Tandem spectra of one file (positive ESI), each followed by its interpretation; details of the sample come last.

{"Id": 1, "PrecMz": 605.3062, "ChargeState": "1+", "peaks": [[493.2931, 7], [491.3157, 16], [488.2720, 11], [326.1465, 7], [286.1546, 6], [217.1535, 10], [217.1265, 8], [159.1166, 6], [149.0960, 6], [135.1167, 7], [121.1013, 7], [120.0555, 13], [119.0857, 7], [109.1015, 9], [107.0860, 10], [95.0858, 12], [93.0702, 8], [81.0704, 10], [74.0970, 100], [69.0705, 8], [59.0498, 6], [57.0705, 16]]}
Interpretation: Low-mass fragments fit 135.1167 C10H15+, 120.0555 C6H6N3+, 119.0857 C9H11+, 109.1015 C8H13+, 107.0860 C8H11+, 95.0858 C7H11+, 93.0702 C7H9+, 81.0704 C6H9+, 74.0970 C4H12N+, 69.0705 C5H9+, 59.0498 C3H7O+, 57.0705 C4H9+. No formula scored well. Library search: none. Elutes at 10.1 min.

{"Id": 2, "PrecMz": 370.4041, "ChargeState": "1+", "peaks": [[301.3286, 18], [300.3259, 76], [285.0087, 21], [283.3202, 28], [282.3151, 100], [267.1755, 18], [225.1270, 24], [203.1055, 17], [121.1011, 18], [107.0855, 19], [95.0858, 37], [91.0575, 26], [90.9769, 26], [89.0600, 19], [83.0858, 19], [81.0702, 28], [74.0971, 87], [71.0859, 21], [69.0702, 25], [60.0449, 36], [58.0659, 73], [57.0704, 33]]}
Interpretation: Likely formula C24H52NO ([M]+, ion C24H52NO+). Elutes at 10.1 min.

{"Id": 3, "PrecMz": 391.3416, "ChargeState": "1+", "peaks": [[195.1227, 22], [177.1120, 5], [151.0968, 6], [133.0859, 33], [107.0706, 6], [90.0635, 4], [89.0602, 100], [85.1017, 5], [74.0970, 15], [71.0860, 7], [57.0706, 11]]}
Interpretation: [M+H]+ of C22H46O5; a weak lead is 2-[2-[2-(2-tetradecoxyethoxy)ethoxy]ethoxy]ethanol, CCCCCCCCCCCCCCOCCOCCOCCOCCO or something close to it. Class: Organooxygen compounds. (p = 0.69). Elutes at 10.2 min.
Fragment ions: 57.0706 C4H9+; 71.0860 C5H11+; 85.1017 C6H13+; 107.0706 C4H11O3+; 151.0968 C6H15O4+; 195.1227 C8H19O5+ (loss of C14H28)
Ranked candidates for C22H46O5 [M+H]+: 2-[2-[2-(2-tetradecoxyethoxy)ethoxy]ethoxy]ethanol, CCCCCCCCCCCCCCOCCOCCOCCOCCO, p=69%; none of these, p=31%

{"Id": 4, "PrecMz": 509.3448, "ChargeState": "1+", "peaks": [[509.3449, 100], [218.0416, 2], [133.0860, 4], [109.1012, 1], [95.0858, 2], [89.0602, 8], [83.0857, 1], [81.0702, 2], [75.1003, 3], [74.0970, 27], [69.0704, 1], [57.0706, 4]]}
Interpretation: Low-mass fragments fit 109.1012 C8H13+, 95.0858 C7H11+, 89.0602 C4H9O2+, 81.0702 C6H9+, 74.0970 C4H12N+. No formula scored well. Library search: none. Elutes at 10.2 min.

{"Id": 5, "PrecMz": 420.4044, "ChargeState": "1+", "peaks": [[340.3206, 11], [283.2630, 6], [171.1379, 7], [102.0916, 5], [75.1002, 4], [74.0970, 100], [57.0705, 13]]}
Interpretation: Low-mass fragments fit 171.1379 C10H19O2+, 74.0970 C4H12N+. No formula scored well. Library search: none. Elutes at 10.2 min.

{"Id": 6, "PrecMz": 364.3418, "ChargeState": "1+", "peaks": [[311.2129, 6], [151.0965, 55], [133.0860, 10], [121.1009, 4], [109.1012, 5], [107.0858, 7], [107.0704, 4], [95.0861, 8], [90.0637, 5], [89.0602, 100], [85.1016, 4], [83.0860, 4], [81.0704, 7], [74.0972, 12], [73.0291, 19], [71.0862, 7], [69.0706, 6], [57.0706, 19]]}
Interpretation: Likely formula C20H42O4 ([M+NH4]+, ion C20H46NO4+). (p = 0.74). Elutes at 10.2 min.
Fragment ions: 57.0706 C4H9+; 69.0706 C5H9+; 71.0862 C5H11+; 73.0291 C3H5O2+; 81.0704 C6H9+; 83.0860 C6H11+; 85.1016 C6H13+; 95.0861 C7H11+; 107.0704 C4H11O3+; 107.0858 C8H11+; 109.1012 C8H13+; 151.0965 C6H15O4+
Ranked candidates for C20H42O4 [M+NH4]+: 2-[2-(2-tetradecoxyethoxy)ethoxy]ethanol, CCCCCCCCCCCCCCOCCOCCOCCO, p=51%; 2-[2-(2-tetradecan-2-yloxyethoxy)ethoxy]ethanol, CCCCCCCCCCCCC(C)OCCOCCOCCO, p=5%; none of these, p=44%

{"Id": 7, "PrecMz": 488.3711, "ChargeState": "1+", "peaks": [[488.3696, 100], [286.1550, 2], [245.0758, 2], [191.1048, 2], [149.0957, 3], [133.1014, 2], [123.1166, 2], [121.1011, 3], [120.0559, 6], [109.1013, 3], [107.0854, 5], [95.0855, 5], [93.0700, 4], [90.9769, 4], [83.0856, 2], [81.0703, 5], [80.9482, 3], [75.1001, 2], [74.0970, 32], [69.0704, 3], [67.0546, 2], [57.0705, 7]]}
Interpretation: Low-mass fragments fit 120.0559 C6H6N3+, 109.1013 C8H13+, 107.0854 C8H11+, 95.0855 C7H11+, 93.0700 C7H9+, 83.0856 C6H11+, 81.0703 C6H9+, 74.0970 C4H12N+, 69.0704 C5H9+, 67.0546 C5H7+, 57.0705 C4H9+. No formula scored well. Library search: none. Elutes at 10.2 min.

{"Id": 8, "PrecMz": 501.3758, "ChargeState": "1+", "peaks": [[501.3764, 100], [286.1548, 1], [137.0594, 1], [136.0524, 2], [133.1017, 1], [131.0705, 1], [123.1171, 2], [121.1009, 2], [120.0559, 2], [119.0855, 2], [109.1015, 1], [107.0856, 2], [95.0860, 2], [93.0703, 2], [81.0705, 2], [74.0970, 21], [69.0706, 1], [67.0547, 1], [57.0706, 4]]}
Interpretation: Low-mass fragments fit 123.1171 C9H15+, 120.0559 C6H6N3+, 119.0855 C9H11+, 109.1015 C8H13+, 107.0856 C8H11+, 95.0860 C7H11+, 93.0703 C7H9+, 81.0705 C6H9+, 74.0970 C4H12N+, 67.0547 C5H7+. No formula scored well. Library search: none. Elutes at 10.2 min.

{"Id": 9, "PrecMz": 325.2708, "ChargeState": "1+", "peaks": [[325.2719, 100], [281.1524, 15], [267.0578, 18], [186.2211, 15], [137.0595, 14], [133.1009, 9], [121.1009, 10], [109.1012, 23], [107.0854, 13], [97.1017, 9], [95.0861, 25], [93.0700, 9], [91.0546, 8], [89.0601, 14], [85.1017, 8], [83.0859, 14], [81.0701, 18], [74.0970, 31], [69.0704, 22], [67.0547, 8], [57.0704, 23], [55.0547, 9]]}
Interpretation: Low-mass fragments fit 109.1012 C8H13+, 107.0854 C8H11+, 97.1017 C7H13+, 95.0861 C7H11+, 93.0700 C7H9+, 91.0546 C7H7+, 89.0601 C4H9O2+, 85.1017 C6H13+, 83.0859 C6H11+, 81.0701 C6H9+, 74.0970 C4H12N+, 69.0704 C5H9+, 67.0547 C5H7+, 57.0704 C4H9+, 55.0547 C4H7+. No formula scored well. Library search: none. Elutes at 10.2 min.

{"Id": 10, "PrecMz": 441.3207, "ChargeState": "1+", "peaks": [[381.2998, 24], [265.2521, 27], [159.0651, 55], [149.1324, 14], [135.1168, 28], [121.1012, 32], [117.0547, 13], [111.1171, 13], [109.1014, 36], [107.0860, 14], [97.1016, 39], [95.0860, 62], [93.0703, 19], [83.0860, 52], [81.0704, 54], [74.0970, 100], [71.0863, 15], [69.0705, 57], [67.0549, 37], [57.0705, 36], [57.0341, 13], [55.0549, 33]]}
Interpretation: Composition C25H45O6+; not identified further. Class: Glycerolipids. (p = 1.00). Elutes at 10.2 min.
Fragment ions: 55.0549 C4H7+; 57.0341 C3H5O+; 57.0705 C4H9+; 67.0549 C5H7+; 69.0705 C5H9+; 71.0863 C5H11+; 81.0704 C6H9+; 83.0860 C6H11+; 93.0703 C7H9+; 95.0860 C7H11+; 97.1016 C7H13+; 107.0860 C8H11+; 109.1014 C8H13+; 111.1171 C8H15+; 117.0547 C5H9O3+; 135.1168 C10H15+; 149.1324 C11H17+; 159.0651 C7H11O4+; 381.2998 C23H41O4+ (loss of C2H4O2)

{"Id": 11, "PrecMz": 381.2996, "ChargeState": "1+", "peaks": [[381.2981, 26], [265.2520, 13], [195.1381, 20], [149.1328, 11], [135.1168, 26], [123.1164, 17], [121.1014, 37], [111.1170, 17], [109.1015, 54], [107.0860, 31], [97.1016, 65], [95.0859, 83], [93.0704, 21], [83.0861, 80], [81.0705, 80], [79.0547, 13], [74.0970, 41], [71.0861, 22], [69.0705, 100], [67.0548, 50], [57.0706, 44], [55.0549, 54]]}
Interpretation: Best ion formula, uncertain: C23H41O4+. Elutes at 10.2 min.
Fragment ions: 55.0549 C4H7+; 57.0706 C4H9+; 67.0548 C5H7+; 69.0705 C5H9+; 71.0861 C5H11+; 79.0547 C6H7+; 81.0705 C6H9+; 83.0861 C6H11+; 93.0704 C7H9+; 95.0859 C7H11+; 97.1016 C7H13+; 107.0860 C8H11+; 109.1015 C8H13+; 111.1170 C8H15+; 123.1164 C9H15+; 135.1168 C10H15+; 149.1328 C11H17+; 195.1381 C12H19O2+ (loss of C11H22O2); 381.2981 C23H41O4+ precursor

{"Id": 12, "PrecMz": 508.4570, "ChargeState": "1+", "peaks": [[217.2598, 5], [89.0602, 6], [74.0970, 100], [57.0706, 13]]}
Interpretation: Best ion formula, uncertain: C28H62NO6+. The call may need more than this one scan. (p = 0.69). Elutes at 10.2 min.
Fragment ions: 57.0706 C4H9+

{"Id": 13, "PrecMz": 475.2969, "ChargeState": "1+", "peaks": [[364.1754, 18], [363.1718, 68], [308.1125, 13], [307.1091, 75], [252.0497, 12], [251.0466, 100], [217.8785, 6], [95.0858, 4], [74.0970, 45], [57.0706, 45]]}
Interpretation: Likely formula C28H43O4P ([M+H]+, ion C28H44O4P+). Class: Organic phosphoric acids and derivatives. (p = 0.85). Elutes at 10.2 min.
Fragment ions: 57.0706 C4H9+; 95.0858 C7H11+; 251.0466 C12H12O4P+; 307.1091 C16H20O4P+ (loss of C12H24); 363.1718 C20H28O4P+ (loss of C8H16)
Ranked candidates for C28H43O4P [M+H]+: bis(2,4-ditert-butylphenyl) hydrogen phosphate, CC(C)(C)c1ccc(OP(=O)(O)Oc2ccc(C(C)(C)C)cc2C(C)(C)C)c(C(C)(C)C)c1, p=30%; bis(2,6-ditert-butylphenyl) hydrogen phosphate, CC(C)(C)c1cccc(C(C)(C)C)c1OP(=O)(O)Oc1c(C(C)(C)C)cccc1C(C)(C)C, p=7%; CC(C)(C)CC(C)(C)c1ccc(OP(=O)(O)Oc2ccc(C(C)(C)CC(C)(C)C)cc2)cc1, p=4%; bis(3,5-ditert-butylphenyl) hydrogen phosphate, CC(C)(C)c1cc(OP(=O)(O)Oc2cc(C(C)(C)C)cc(C(C)(C)C)c2)cc(C(C)(C)C)c1, p=3%; none of these, p=56%

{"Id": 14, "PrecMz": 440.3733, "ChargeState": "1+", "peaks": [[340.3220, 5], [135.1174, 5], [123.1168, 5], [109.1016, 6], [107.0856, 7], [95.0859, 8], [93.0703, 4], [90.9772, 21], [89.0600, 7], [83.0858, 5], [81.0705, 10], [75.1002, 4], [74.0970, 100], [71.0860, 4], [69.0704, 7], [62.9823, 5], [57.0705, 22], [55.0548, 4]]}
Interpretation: Best ion formula, uncertain: C26H50NO4+. (p = 0.80). Elutes at 10.2 min.
Fragment ions: 55.0548 C4H7+; 57.0705 C4H9+; 69.0704 C5H9+; 71.0860 C5H11+; 74.0970 C4H12N+; 81.0705 C6H9+; 83.0858 C6H11+; 93.0703 C7H9+; 95.0859 C7H11+; 107.0856 C8H11+; 109.1016 C8H13+; 123.1168 C9H15+; 135.1174 C10H15+; 340.3220 C21H42NO2+ (loss of C5H8O2)

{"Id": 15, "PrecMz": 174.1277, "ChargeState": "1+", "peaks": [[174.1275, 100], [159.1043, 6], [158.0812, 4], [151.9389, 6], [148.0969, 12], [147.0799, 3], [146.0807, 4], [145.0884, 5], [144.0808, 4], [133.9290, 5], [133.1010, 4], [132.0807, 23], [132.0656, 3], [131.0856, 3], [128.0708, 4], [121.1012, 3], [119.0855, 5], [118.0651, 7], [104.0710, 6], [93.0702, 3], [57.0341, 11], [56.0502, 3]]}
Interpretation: Likely formula C12H15N ([M+H]+, ion C12H16N+). Elutes at 10.2 min.

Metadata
Source given for the study: environmental samples
MS platform: Q Exactive HF
Preparation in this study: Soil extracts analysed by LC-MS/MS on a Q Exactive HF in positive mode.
Material: forest soil
Setting: forest
Method: positive mode LC-MS/MS, Q Exactive HF
Data set: Tuebingen Forest Soil Meta-Metabolome
Accession: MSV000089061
